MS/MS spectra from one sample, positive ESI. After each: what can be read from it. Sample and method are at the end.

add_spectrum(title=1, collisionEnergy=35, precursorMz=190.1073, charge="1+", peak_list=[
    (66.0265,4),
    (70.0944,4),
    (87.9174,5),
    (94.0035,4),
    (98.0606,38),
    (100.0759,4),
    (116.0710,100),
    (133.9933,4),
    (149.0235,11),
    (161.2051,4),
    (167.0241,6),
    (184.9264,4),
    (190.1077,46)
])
Tentative composition C8H16NO4+. The call may need more than this one scan. (p = 0.84). Retention 19.4 min.
Peak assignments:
190.1077 C8H16NO4+ precursor
116.0710 C5H10NO2+ (C3H6O2 lost)
100.0759 C5H10NO+ (C3H6O3 lost)
98.0606 C5H8NO+ (C3H8O3 lost)

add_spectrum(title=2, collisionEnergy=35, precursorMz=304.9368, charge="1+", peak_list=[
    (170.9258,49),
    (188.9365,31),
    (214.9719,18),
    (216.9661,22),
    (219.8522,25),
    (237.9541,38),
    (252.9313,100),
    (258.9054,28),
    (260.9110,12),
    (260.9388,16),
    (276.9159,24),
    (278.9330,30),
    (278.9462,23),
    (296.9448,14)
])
Likely inorganic or metal-containing ion. (p = 0.80) The spectrum may be mixed. Retention 19.5 min.

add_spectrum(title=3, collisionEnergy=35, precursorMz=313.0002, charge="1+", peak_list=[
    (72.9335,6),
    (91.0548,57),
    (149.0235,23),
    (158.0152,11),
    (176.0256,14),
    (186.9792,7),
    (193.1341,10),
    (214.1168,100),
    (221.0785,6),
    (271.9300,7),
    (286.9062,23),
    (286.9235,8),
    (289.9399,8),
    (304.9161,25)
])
Low-mass fragments fit 149.0235 C8H5O3+, 91.0548 C7H7+. Retention 19.5 min.

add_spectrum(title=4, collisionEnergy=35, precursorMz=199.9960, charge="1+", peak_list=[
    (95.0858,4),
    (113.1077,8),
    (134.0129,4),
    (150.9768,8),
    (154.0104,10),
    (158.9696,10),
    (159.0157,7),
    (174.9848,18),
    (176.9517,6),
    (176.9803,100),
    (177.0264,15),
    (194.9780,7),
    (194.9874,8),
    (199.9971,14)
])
Likely inorganic or metal-containing ion. (p = 0.80). Retention 19.5 min.

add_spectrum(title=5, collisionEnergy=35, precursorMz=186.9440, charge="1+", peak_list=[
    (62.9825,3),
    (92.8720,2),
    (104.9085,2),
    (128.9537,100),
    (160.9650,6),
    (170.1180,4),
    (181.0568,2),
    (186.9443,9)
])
Likely inorganic or metal-containing ion. (p = 0.80). Retention 19.5 min.

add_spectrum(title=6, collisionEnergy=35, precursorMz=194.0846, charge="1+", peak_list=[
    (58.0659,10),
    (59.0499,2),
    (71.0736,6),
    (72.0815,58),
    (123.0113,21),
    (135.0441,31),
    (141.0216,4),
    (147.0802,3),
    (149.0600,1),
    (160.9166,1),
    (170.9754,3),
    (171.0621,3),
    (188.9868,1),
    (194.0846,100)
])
Tentative composition C7H16NO3S+. (p = 0.77). Retention 19.7 min.
Peak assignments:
194.0846 C7H16NO3S+ precursor
123.0113 C3H7O3S+ (C4H9N lost)
72.0815 C4H10N+ (C3H6O3S lost)
58.0659 C3H8N+ (C4H8O3S lost)

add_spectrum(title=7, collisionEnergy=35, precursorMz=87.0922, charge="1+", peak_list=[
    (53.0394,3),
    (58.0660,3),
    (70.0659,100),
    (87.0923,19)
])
Likely formula C4H10N2 ([M+H]+, ion C4H11N2+). (p = 0.85). Retention 19.7 min.
Chance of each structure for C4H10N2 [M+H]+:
2-methylprop-1-ene-1,1-diamine, CC(C)=C(N)N (0.11)
1-imino-2-methylpropan-2-amine, CC(C)(N)C=N (0.04)
but-3-ene-1,1-diamine, C=CCC(N)N (0.04)
2-(methylideneamino)propan-2-amine, C=NC(C)(C)N (0.04)
pyrrolidin-3-amine, NC1CCNC1 (0.03)
something else (0.74)
Peak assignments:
87.0923 C4H11N2+ precursor
70.0659 C4H8N+ (NH3 lost)

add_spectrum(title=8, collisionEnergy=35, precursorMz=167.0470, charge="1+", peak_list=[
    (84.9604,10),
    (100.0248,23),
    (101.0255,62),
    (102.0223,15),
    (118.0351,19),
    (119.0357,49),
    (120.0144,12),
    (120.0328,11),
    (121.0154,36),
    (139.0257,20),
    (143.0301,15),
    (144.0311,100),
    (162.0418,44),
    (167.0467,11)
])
Unassigned. The spectrum may be mixed. Retention 19.7 min.

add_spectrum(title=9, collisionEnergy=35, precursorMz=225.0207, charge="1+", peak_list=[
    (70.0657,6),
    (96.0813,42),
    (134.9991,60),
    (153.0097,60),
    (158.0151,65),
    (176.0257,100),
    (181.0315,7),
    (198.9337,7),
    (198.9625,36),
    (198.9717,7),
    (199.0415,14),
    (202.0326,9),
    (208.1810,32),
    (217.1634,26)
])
Unassigned. Retention 19.7 min.

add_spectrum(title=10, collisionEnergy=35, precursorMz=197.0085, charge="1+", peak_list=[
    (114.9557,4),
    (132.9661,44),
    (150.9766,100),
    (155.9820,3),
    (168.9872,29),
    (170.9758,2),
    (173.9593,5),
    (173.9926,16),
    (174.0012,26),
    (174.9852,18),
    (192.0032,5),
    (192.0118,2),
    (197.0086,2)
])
Likely inorganic or metal-containing ion. (p = 0.80). Retention 19.7 min.

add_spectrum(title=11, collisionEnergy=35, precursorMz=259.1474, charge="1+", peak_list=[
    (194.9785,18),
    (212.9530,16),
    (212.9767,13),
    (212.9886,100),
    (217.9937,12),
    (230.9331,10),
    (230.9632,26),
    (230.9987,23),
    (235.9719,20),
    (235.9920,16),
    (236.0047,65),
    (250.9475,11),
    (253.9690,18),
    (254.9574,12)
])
Likely inorganic or metal-containing ion. This scan alone may not settle the call. (p = 0.78). Retention 19.8 min.

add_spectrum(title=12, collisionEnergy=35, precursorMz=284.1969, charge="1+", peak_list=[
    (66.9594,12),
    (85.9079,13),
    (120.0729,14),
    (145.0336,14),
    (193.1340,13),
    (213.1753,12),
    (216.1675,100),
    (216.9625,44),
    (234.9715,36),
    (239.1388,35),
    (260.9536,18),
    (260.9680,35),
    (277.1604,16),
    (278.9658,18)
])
Likely inorganic or metal-containing ion. This scan alone may not settle the call. (p = 0.78). Retention 19.8 min.

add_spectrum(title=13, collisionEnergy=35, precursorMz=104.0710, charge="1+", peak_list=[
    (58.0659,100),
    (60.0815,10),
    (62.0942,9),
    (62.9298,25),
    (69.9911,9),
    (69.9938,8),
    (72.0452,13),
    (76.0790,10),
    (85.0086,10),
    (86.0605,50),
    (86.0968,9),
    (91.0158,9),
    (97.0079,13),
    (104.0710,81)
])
Neutral losses: H2O to 86.0605, CH4O to 72.0452, CH2O2 to 58.0659. Low-mass fragments fit 86.0605 C4H8NO+. Retention 19.9 min.

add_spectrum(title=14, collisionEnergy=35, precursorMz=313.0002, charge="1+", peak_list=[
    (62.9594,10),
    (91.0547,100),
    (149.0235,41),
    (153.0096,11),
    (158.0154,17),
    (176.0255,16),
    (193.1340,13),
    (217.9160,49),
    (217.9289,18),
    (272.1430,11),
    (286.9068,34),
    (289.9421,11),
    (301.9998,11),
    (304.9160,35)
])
Low-mass fragments fit 149.0235 C8H5O3+, 91.0547 C7H7+. Retention 19.9 min.

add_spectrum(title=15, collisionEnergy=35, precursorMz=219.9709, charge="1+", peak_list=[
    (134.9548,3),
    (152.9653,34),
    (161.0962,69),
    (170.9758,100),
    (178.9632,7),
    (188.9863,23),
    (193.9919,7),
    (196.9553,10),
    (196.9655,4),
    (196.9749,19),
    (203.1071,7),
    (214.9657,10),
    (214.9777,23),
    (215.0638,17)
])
Likely inorganic or metal-containing ion. (p = 0.80) The spectrum may be mixed. Retention 20.0 min.

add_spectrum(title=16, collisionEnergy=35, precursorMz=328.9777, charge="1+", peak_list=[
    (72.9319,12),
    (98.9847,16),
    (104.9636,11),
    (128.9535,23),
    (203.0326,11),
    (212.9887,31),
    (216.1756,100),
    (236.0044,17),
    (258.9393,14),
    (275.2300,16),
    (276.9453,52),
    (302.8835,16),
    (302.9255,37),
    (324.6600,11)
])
Likely inorganic or metal-containing ion. This scan alone may not settle the call. (p = 0.78). Retention 20.0 min.

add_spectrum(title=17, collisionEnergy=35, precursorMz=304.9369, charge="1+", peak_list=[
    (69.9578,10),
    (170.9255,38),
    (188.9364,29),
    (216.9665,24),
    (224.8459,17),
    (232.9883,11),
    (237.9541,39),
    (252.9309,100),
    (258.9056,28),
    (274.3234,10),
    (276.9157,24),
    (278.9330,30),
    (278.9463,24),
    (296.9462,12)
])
Likely inorganic or metal-containing ion. (p = 0.80). Retention 20.0 min.

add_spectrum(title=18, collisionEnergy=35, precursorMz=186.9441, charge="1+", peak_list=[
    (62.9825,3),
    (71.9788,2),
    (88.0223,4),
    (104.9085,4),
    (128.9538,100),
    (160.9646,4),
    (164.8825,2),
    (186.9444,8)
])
Likely inorganic or metal-containing ion. (p = 0.80). Retention 20.1 min.

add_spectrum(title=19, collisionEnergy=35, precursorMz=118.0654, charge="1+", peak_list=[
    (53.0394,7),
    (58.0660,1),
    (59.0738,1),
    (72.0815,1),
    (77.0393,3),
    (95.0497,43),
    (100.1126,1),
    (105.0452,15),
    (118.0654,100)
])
Tentative composition C8H8N+. Retention 20.1 min.

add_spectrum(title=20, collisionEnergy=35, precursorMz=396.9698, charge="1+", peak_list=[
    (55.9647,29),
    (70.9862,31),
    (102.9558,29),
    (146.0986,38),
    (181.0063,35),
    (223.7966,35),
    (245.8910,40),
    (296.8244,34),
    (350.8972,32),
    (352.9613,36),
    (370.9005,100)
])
Likely inorganic or metal-containing ion. (p = 0.65). Retention 20.2 min.

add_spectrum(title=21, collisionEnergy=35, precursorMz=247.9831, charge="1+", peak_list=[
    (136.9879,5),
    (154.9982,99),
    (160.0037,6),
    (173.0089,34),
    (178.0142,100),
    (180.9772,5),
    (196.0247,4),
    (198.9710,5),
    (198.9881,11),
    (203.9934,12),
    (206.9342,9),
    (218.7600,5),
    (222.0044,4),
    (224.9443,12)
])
Neutral losses: CO2 to 203.9934. Low-mass fragments fit 173.0089 C6H5O6+. Retention 20.3 min.

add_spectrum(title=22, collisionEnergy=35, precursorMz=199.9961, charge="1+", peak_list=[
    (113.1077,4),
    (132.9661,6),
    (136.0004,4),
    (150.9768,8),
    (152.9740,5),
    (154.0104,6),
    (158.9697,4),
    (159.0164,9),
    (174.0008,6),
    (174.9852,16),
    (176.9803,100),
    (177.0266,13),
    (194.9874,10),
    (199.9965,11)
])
Likely inorganic or metal-containing ion. (p = 0.80). Retention 20.3 min.

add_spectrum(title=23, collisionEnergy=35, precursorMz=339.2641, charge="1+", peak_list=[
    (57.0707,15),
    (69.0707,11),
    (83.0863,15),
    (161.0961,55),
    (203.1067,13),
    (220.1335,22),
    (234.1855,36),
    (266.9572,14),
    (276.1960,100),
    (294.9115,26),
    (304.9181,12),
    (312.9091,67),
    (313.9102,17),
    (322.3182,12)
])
Low-mass fragments fit 83.0863 C6H11+. Retention 20.4 min.

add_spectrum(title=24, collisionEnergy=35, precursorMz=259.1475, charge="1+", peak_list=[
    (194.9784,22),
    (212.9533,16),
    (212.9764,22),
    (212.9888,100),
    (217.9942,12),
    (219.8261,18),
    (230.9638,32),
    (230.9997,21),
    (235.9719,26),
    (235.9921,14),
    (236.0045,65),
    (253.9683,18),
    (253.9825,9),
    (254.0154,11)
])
Likely inorganic or metal-containing ion. This scan alone may not settle the call. (p = 0.78). Retention 20.4 min.

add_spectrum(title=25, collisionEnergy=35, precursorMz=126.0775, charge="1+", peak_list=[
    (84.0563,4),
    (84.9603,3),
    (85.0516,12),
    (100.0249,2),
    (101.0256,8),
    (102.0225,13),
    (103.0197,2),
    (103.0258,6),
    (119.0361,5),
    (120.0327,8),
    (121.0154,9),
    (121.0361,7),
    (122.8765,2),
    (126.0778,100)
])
Ion formula C4H8N5+; adduct and structure open. The spectrum may be mixed. Retention 20.4 min.

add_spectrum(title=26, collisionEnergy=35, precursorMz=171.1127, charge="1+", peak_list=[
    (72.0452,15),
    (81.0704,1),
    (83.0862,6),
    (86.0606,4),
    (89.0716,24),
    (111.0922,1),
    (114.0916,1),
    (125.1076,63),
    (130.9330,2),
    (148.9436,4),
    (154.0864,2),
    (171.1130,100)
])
Likely formula C8H14N2O2 ([M+H]+, ion C8H15N2O2+). Class: Carboxylic acids and derivatives. (p = 0.83). Retention 20.5 min.
Peak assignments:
171.1130 C8H15N2O2+ precursor
125.1076 C7H13N2+ (CH2O2 lost)
89.0716 C3H9N2O+ (C5H6O lost)
86.0606 C4H8NO+ (C4H7NO lost)
83.0862 C6H11+ (C2H4N2O2 lost)
72.0452 C3H6NO+ (C5H9NO lost)

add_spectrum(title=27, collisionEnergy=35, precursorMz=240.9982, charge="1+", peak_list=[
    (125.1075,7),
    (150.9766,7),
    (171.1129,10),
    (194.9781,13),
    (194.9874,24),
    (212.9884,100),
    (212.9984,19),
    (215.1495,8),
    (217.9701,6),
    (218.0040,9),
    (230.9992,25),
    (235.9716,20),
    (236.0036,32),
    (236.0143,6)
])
Not annotated. The spectrum may be mixed. Retention 20.5 min.

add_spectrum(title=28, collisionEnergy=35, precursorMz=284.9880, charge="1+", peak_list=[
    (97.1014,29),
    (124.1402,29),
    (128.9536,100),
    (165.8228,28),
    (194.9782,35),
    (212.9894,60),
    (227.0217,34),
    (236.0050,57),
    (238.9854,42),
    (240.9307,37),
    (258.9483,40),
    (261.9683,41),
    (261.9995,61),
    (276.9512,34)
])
Likely inorganic or metal-containing ion. This scan alone may not settle the call. (p = 0.78). Retention 20.5 min.

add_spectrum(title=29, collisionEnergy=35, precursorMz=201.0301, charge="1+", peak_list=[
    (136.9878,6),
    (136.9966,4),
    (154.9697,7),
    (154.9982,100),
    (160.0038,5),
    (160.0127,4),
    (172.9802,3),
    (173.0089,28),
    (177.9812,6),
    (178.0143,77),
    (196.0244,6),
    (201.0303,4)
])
Likely magnesium adduct ion: MgC6H11NO3S+. (p = 0.65). Retention 20.6 min.

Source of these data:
MS platform: Q Exactive
Material: standard mix of compounds in water
Method: HILIC positive mode DDA
Run type: standard
This injection: sample source: Standards; chromatography: HILIC; SeQuant ZIC- pHILIC (150 x 2.1mm,5um)
Title: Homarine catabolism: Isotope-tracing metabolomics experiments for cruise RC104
